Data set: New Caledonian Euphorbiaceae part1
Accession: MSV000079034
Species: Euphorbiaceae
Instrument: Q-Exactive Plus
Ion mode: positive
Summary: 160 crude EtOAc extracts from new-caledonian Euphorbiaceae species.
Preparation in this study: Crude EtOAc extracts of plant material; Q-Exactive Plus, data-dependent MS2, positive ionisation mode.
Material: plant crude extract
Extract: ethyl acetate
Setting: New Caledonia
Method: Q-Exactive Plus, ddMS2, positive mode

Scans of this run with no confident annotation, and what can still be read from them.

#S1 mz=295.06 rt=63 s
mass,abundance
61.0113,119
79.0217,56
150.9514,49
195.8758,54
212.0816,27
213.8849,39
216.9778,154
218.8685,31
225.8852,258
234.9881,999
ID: Likely inorganic or metal-containing ion. Estimated probability 0.80.

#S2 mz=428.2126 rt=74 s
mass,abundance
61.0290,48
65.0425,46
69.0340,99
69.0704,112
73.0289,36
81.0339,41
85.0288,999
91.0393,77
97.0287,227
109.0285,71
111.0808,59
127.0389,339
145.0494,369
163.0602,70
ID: Low-mass fragments fit 127.0389 C6H7O3+, 111.0808 C7H11O+, 109.0285 C6H5O2+, 97.0287 C5H5O2+, 91.0393 C3H7O3+, 85.0288 C4H5O2+, 69.0704 C5H9+, 69.0340 C4H5O+. No confident formula. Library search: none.

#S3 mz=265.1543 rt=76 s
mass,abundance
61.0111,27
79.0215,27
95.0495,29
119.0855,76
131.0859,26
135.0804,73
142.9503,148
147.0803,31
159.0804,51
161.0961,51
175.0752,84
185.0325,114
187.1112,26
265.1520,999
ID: Low-mass fragments fit 131.0859 C10H11+, 119.0855 C9H11+, 95.0495 C6H7O+. No confident formula. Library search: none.

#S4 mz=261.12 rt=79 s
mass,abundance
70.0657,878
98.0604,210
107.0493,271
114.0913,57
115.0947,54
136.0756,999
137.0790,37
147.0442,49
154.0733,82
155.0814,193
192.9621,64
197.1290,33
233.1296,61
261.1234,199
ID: Low-mass fragments fit 114.0913 C6H12NO+, 107.0493 C7H7O+, 98.0604 C5H8NO+, 70.0657 C4H8N+. No confident formula. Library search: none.

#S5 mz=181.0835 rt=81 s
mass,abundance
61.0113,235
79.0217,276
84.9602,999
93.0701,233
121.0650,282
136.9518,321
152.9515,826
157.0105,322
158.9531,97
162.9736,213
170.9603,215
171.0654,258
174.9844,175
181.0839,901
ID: No confident formula. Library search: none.

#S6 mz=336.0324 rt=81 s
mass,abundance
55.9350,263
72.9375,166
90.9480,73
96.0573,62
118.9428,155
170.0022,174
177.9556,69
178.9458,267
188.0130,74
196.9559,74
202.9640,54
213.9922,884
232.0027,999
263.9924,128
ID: No confident formula. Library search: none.

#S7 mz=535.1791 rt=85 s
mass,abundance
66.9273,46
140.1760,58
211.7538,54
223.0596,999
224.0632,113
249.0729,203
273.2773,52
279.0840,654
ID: No confident formula. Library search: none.

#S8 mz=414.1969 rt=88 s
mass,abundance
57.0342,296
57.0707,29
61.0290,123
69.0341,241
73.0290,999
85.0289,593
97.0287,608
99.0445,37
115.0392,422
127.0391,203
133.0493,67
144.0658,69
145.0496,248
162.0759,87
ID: Low-mass fragments fit 144.0658 C6H10NO3+, 127.0391 C6H7O3+, 115.0392 C5H7O3+, 97.0287 C5H5O2+, 85.0289 C4H5O2+, 73.0290 C3H5O2+, 69.0341 C4H5O+, 61.0290 C2H5O2+, 57.0342 C3H5O+. No confident formula. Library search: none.
